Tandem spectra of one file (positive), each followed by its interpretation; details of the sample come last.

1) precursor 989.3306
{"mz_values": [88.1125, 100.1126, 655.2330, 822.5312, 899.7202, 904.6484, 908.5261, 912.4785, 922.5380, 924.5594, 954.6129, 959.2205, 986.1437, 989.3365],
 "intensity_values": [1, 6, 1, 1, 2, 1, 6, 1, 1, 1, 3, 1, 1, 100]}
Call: Small ions: 100.1126 C6H14N+, 88.1125 C5H14N+. Elutes at 9.3 min.

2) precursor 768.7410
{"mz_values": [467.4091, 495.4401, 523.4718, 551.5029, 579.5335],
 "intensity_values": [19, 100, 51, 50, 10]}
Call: Composition C48H98NO5+; not identified further. Some main peaks are unassigned, so the spectrum may be mixed. Elutes at 10.0 min.

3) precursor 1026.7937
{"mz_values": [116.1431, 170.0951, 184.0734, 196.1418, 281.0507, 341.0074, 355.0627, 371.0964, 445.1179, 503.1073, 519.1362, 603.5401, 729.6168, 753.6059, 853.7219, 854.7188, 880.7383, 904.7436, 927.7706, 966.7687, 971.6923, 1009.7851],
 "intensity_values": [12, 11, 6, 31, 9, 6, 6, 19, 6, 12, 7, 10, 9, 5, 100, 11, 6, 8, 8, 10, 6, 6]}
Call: Likely siloxane background ion. A better scan would help confirm this. (p = 0.93). Elutes at 10.3 min.

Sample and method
Run type: pooled QC
Method: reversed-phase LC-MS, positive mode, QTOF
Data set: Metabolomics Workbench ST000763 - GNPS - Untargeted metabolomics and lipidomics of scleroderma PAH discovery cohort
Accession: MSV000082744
